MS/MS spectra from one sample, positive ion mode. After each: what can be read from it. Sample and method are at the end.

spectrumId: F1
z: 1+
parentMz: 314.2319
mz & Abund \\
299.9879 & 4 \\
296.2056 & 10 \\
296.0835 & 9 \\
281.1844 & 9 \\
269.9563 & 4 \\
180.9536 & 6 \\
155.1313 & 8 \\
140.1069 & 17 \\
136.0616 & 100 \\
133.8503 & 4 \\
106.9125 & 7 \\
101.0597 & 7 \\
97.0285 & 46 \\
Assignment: Tentative composition C17H32NO4+. A better scan would help confirm this. It comes off at 2.8 min.

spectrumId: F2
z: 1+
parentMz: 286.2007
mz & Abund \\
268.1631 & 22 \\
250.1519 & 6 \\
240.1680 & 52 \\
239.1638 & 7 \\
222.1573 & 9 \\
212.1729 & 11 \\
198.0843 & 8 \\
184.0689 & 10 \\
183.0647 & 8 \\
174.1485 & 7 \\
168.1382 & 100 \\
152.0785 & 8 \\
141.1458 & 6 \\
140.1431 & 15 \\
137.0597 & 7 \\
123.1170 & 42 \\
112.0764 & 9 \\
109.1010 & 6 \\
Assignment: The ion is C15H28NO4+. A better scan would help confirm this. Estimated probability 0.92. It comes off at 2.8 min.
Assigned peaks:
  239.1638 = C14H23O3+
  174.1485 = C9H20NO2+
  168.1382 = C10H18NO+
  140.1431 = C9H18N+
  137.0597 = C8H9O2+
  123.1170 = C9H15+
  112.0764 = C6H10NO+
  109.1010 = C8H13+

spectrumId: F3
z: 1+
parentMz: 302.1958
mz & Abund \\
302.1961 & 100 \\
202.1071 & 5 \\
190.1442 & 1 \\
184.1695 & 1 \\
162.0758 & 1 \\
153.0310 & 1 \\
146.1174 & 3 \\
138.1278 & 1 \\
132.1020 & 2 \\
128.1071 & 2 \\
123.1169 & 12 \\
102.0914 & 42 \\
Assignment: Tentatively CC1(C)CC(OC(=O)CCC(=O)O)CC(C)(C)N1CCO or a related isomer (C15H27NO5, [M+H]+). Estimated probability 0.50. It comes off at 2.8 min.
Candidates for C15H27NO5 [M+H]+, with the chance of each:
  0.30 CC1(C)CC(O)CC(C)(C)N1CCOC(=O)CCC(=O)O
  0.30 CC1(C)CC(OC(=O)CCC(=O)O)CC(C)(C)N1CCO
  0.40 other
Assigned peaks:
  302.1961 = C15H28NO5+ precursor
  202.1071 = C9H16NO4+
  146.1174 = C7H16NO2+
  128.1071 = C7H14NO+
  123.1169 = C9H15+
  102.0914 = C5H12NO+

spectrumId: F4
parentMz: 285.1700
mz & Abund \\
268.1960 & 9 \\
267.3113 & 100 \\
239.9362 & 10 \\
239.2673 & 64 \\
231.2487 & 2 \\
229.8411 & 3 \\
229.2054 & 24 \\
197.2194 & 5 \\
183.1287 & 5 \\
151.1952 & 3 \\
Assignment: The ion is C15H25O5+. A better scan would help confirm this. Some main peaks are unassigned, so the spectrum may be mixed. It comes off at 2.8 min.

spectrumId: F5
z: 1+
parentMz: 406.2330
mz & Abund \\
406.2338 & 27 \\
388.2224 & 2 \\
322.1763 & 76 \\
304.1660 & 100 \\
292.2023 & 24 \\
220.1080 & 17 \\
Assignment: Tentative formulas, best first: C21H32N3O5+ (score 0.65, explains 100%). The first would be C21H31N3O5 as [M+H]+. Assuming C21H32N3O5+: main product ions: 322.1763 C16H24N3O4+, 304.1660 C16H22N3O3+, 292.2023 C16H26N3O2+, 220.1080 C11H14N3O2+. It comes off at 2.8 min.

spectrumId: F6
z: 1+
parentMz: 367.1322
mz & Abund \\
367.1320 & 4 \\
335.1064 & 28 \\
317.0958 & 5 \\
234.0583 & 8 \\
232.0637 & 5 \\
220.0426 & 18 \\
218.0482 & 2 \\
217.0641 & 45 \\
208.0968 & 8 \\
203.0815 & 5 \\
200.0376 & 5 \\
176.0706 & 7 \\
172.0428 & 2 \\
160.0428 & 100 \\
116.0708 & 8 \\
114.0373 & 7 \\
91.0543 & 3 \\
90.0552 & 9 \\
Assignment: Likely COC(=O)C(NC(=O)Cc1ccccc1)C1NC(C(=O)O)C(C)(C)S1 (C17H22N2O5S, [M+H]+). Likely class: Carboxylic acids and derivatives. Estimated probability 0.72. It comes off at 2.9 min.
Candidates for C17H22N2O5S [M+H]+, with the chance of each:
  0.72 COC(=O)C(NC(=O)Cc1ccccc1)C1NC(C(=O)O)C(C)(C)S1
  0.28 other
Assigned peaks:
  367.1320 = C17H23N2O5S+ precursor
  335.1064 = C16H19N2O4S+
  317.0958 = C16H17N2O3S+
  234.0583 = C12H12NO2S+
  232.0637 = C9H14NO4S+ from *C(C(=O)OC)C1NC(C(=O)O)C(C)(C)S1
  220.0426 = C11H10NO2S+
  208.0968 = C11H14NO3+ from *C(NC(=O)Cc1ccccc1)C(=O)OC
  203.0815 = C11H11N2O2+
  200.0376 = C8H10NO3S+
  176.0706 = C10H10NO2+
  160.0428 = C6H10NO2S+ from *C1NC(C(=O)O)C(C)(C)S1
  116.0708 = C5H10NO2+
  114.0373 = C5H8NS+
  90.0552 = C3H8NO2+

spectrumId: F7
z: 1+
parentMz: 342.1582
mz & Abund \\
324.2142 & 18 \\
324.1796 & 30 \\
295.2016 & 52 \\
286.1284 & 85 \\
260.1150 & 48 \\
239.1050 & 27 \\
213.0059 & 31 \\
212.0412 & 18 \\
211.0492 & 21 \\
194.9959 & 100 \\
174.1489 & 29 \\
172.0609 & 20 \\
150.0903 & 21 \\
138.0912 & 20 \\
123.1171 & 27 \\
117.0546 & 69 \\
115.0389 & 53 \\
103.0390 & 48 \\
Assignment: Fragments with one fitting formula: 123.1171 C9H15+, 117.0546 C5H9O3+, 115.0389 C5H7O3+, 103.0390 C4H7O3+. It comes off at 2.9 min.

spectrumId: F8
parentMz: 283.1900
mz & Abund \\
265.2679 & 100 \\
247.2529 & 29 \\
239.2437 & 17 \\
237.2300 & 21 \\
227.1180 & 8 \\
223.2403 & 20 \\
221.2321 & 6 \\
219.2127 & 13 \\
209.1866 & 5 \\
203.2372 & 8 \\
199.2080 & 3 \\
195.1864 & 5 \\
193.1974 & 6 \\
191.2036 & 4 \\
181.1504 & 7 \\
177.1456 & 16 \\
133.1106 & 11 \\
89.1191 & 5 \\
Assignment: The ion is C16H27O4+. A better scan would help confirm this. Some main peaks are unassigned, so the spectrum may be mixed. It comes off at 3.0 min.

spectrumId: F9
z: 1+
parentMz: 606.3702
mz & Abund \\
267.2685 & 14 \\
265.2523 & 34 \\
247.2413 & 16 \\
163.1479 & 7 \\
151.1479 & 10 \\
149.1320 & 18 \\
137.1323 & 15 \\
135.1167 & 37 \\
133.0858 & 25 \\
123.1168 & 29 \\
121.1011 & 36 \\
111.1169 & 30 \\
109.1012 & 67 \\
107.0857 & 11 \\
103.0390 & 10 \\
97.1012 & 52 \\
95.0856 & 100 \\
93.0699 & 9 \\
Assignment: Fragments with one fitting formula: 163.1479 C12H19+, 151.1479 C11H19+, 149.1320 C11H17+, 137.1323 C10H17+, 135.1167 C10H15+, 123.1168 C9H15+, 121.1011 C9H13+, 111.1169 C8H15+, 109.1012 C8H13+, 107.0857 C8H11+, 103.0390 C4H7O3+, 97.1012 C7H13+, 95.0856 C7H11+, 93.0699 C7H9+. It comes off at 3.0 min.

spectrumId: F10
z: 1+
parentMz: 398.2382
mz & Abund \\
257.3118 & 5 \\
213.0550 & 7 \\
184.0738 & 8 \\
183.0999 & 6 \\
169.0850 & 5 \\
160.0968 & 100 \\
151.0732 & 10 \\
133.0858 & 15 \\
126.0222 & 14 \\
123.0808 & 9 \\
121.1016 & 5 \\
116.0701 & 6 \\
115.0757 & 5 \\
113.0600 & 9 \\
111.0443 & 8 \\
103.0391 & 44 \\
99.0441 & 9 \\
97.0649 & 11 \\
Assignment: Tentative composition C17H36NO9+. This ion alone may not settle the call. Estimated probability 0.76. It comes off at 3.2 min.
Assigned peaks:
  169.0850 = C9H13O3+
  160.0968 = C7H14NO3+
  133.0858 = C6H13O3+
  123.0808 = C8H11O+
  121.1016 = C9H13+
  115.0757 = C6H11O2+
  113.0600 = C6H9O2+
  111.0443 = C6H7O2+
  103.0391 = C4H7O3+
  99.0441 = C5H7O2+
  97.0649 = C6H9O+

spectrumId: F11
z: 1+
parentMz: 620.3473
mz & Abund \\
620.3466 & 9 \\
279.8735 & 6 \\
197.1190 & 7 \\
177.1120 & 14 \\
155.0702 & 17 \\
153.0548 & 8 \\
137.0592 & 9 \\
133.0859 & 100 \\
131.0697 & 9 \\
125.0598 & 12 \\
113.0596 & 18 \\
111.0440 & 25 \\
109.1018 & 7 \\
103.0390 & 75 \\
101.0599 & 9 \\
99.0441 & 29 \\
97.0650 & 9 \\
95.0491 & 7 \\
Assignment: Tentative formulas, best first: C26H54NO15+ (score 0.13, explains 87%). Fragments with one fitting formula: 153.0548 C8H9O3+, 109.1018 C8H13+, 103.0390 C4H7O3+, 101.0599 C5H9O2+, 97.0650 C6H9O+. It comes off at 3.2 min.

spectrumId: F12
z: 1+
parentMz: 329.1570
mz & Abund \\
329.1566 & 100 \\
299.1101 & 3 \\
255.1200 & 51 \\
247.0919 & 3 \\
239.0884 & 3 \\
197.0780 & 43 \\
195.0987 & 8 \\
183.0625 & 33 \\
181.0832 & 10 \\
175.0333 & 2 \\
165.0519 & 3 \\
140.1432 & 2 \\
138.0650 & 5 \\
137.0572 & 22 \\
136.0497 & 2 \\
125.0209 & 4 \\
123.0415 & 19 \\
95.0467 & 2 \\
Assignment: C14H26NaO7+; most likely C14H26O7 as [M+Na]+. No structure assigned. A better scan would help confirm this. Estimated probability 0.76. It comes off at 3.3 min.
Assigned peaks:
  329.1566 = C14H26NaO7+ precursor
  299.1101 = C12H20NaO7+
  255.1200 = C11H20NaO5+
  239.0884 = C10H16NaO5+
  197.0780 = C8H14NaO4+
  195.0987 = C9H16NaO3+
  183.0625 = C7H12NaO4+
  181.0832 = C8H14NaO3+
  165.0519 = C7H10NaO3+
  137.0572 = C6H10NaO2+
  125.0209 = C4H6NaO3+
  123.0415 = C5H8NaO2+
  95.0467 = C4H8NaO+

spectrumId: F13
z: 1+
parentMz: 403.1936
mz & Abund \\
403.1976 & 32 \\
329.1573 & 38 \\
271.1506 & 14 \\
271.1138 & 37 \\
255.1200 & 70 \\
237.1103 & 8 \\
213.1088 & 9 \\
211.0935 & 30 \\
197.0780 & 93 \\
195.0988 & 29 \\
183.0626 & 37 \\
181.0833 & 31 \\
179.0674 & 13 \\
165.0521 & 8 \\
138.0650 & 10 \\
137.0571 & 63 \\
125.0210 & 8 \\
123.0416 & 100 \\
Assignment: C17H32NaO9+; most likely C17H32O9 as [M+Na]+. No structure assigned. Estimated probability 0.77. It comes off at 3.3 min.
Assigned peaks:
  403.1976 = C17H32NaO9+ precursor
  329.1573 = C14H26NaO7+
  271.1506 = C12H24NaO5+
  271.1138 = C11H20NaO6+
  255.1200 = C11H20NaO5+
  237.1103 = C11H18NaO4+
  213.1088 = C9H18NaO4+
  211.0935 = C9H16NaO4+
  197.0780 = C8H14NaO4+
  195.0988 = C9H16NaO3+
  183.0626 = C7H12NaO4+
  181.0833 = C8H14NaO3+
  179.0674 = C8H12NaO3+
  165.0521 = C7H10NaO3+
  137.0571 = C6H10NaO2+
  125.0210 = C4H6NaO3+
  123.0416 = C5H8NaO2+

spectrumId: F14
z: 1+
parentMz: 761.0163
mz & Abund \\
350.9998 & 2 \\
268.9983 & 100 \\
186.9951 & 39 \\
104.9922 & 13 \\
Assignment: Probably not a sample metabolite as such: salt cluster ion, C18H27O18Na10+. Estimated probability 0.85. It comes off at 3.4 min.

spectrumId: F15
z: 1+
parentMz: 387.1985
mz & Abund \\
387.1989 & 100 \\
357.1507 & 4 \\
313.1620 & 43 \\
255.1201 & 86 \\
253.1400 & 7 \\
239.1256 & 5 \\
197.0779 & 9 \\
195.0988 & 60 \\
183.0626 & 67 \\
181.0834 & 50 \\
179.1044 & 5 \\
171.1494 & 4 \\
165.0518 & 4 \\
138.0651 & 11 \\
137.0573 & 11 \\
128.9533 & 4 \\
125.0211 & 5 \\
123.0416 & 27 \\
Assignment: C17H32NaO8+; most likely C17H32O8 as [M+Na]+. No structure assigned. Estimated probability 0.85. It comes off at 3.4 min.
Assigned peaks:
  387.1989 = C17H32NaO8+ precursor
  357.1507 = C15H26NaO8+
  313.1620 = C14H26NaO6+
  255.1201 = C11H20NaO5+
  253.1400 = C12H22NaO4+
  239.1256 = C11H20NaO4+
  197.0779 = C8H14NaO4+
  195.0988 = C9H16NaO3+
  183.0626 = C7H12NaO4+
  181.0834 = C8H14NaO3+
  179.1044 = C9H16NaO2+
  165.0518 = C7H10NaO3+
  137.0573 = C6H10NaO2+
  125.0211 = C4H6NaO3+
  123.0416 = C5H8NaO2+

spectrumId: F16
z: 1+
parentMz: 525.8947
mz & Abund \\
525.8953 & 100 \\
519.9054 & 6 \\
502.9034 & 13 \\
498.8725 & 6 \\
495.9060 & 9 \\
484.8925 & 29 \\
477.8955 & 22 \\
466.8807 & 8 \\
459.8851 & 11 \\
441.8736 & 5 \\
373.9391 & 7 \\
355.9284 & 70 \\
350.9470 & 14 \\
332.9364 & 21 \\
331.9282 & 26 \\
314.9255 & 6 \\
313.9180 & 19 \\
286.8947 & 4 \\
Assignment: Reads as inorganic or metal-containing ion. Estimated probability 0.80. It comes off at 3.4 min.

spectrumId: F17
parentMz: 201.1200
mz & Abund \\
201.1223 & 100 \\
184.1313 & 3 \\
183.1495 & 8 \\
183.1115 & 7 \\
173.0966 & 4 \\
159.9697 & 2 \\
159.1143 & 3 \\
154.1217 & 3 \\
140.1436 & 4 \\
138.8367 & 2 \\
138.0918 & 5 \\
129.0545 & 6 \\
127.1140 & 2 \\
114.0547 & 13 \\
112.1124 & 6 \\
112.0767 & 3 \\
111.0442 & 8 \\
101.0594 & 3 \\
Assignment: Fragments with one fitting formula: 140.1436 C9H18N+. It comes off at 3.7 min.

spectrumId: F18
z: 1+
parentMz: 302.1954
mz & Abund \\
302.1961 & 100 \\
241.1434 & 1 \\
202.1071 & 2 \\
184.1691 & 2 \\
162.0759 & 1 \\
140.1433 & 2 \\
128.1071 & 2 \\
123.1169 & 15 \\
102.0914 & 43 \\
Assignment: Tentatively CC1(C)CC(OC(=O)CCC(=O)O)CC(C)(C)N1CCO or a related isomer (C15H27NO5, [M+H]+). Estimated probability 0.52. It comes off at 3.8 min.
Candidates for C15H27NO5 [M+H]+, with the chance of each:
  0.38 CC1(C)CC(OC(=O)CCC(=O)O)CC(C)(C)N1CCO
  0.05 CC1(C)CC(O)CC(C)(C)N1CCOC(=O)CCC(=O)O
  0.04 CCON1C(C)(C)CC(OC(=O)CCC(=O)O)CC1(C)C
  0.03 CC(O)N1C(C)(C)CC(OC(=O)CCC(=O)O)CC1(C)C
  0.50 other
Assigned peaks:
  302.1961 = C15H28NO5+ precursor
  202.1071 = C9H16NO4+
  140.1433 = C9H18N+
  128.1071 = C7H14NO+
  123.1169 = C9H15+
  102.0914 = C5H12NO+

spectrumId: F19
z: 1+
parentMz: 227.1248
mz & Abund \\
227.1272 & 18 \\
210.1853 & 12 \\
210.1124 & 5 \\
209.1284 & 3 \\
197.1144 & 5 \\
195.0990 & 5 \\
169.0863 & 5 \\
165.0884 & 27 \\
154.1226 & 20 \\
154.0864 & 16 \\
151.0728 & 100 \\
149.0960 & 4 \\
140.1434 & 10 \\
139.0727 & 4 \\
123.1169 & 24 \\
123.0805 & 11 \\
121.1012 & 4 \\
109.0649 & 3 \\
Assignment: Unknown. It comes off at 3.9 min.

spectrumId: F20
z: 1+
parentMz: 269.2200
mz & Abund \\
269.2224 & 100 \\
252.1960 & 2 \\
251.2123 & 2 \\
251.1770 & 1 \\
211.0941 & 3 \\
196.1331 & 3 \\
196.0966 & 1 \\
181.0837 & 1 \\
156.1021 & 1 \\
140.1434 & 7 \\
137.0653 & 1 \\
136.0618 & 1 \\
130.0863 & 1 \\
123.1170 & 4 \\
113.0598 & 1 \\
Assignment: C15H29N2O2+; most likely C15H28N2O2 as [M+H]+. No structure assigned. Estimated probability 0.75. It comes off at 3.9 min.
Assigned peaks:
  269.2224 = C15H29N2O2+ precursor
  252.1960 = C15H26NO2+
  251.2123 = C15H27N2O+
  196.1331 = C11H18NO2+
  156.1021 = C8H14NO2+
  140.1434 = C9H18N+
  130.0863 = C6H12NO2+
  123.1170 = C9H15+
  113.0598 = C6H9O2+

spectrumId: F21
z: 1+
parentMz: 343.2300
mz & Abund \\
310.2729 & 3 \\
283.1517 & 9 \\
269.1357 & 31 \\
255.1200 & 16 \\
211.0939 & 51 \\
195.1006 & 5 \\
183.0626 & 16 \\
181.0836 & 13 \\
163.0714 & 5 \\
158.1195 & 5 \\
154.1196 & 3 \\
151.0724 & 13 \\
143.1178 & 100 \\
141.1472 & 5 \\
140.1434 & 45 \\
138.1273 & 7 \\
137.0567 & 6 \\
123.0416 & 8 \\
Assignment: Fragments with one fitting formula: 140.1434 C9H18N+, 138.1273 C9H16N+. It comes off at 3.9 min.

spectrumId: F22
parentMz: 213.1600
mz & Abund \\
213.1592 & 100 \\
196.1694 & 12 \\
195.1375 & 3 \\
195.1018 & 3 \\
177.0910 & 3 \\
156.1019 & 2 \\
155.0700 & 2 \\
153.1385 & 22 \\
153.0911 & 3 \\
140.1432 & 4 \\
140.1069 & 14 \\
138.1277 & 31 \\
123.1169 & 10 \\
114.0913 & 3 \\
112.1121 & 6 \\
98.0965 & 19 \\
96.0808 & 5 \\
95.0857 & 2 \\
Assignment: Tentative composition C11H21N2O2+. Estimated probability 0.73. It comes off at 4.0 min.
Assigned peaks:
  213.1592 = C11H21N2O2+ precursor
  156.1019 = C8H14NO2+
  153.1385 = C9H17N2+
  153.0911 = C9H13O2+
  140.1432 = C9H18N+
  140.1069 = C8H14NO+
  138.1277 = C9H16N+
  123.1169 = C9H15+
  114.0913 = C6H12NO+
  112.1121 = C7H14N+
  98.0965 = C6H12N+
  96.0808 = C6H10N+
  95.0857 = C7H11+

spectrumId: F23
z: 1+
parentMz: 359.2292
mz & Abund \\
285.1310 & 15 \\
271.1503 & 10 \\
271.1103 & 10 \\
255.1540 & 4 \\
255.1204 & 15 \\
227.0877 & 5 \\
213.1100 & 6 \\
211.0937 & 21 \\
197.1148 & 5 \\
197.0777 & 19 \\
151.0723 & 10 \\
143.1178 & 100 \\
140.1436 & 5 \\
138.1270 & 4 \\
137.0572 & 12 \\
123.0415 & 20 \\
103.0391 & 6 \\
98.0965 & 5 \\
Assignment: Fragments with one fitting formula: 140.1436 C9H18N+, 103.0391 C4H7O3+. It comes off at 4.0 min.

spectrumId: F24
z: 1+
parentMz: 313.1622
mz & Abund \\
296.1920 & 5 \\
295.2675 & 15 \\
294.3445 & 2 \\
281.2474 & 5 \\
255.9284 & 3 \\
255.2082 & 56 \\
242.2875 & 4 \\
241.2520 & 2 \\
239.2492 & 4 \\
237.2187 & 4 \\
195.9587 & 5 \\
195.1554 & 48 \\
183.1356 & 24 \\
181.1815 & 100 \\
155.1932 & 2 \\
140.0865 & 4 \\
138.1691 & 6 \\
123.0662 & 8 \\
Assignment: Tentative composition C14H26NaO6+. A better scan would help confirm this. It comes off at 4.1 min.

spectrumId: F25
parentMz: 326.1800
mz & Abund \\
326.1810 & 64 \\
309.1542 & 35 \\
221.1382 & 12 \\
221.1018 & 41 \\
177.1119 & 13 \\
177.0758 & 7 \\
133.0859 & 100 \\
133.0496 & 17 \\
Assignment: [M+NH4]+ of C13H24O8; best candidate, uncertain: 1,3,6,9,12,15,18-heptaoxacycloicosan-2-one, O=C1OCCOCCOCCOCCOCCOCCO1. Estimated probability 0.70. It comes off at 4.2 min.
Candidates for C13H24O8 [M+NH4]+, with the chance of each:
  0.70 1,3,6,9,12,15,18-heptaoxacycloicosan-2-one, O=C1OCCOCCOCCOCCOCCOCCO1
  0.05 1,4,7,10,13,16-hexaoxacyclooctadecane-2-carboxylic acid, O=C(O)C1COCCOCCOCCOCCOCCO1
  0.25 other
Assigned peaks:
  326.1810 = C13H28NO8+ precursor
  309.1542 = C13H25O8+
  221.1382 = C10H21O5+
  221.1018 = C9H17O6+
  177.1119 = C8H17O4+
  177.0758 = C7H13O5+
  133.0859 = C6H13O3+
  133.0496 = C5H9O4+

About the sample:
Species: Homo sapiens
MS platform: LTQ Orbitrap Velos
Study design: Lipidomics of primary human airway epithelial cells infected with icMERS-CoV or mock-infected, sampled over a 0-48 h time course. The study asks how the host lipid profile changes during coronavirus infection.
Run details: time: 24 h; treatment: icMERS-CoV infection; material: primary human airway epithelial cells; method: lipidomics LC-MS/MS positive mode, HSS T3 column, LTQ Orbitrap Velos
Project: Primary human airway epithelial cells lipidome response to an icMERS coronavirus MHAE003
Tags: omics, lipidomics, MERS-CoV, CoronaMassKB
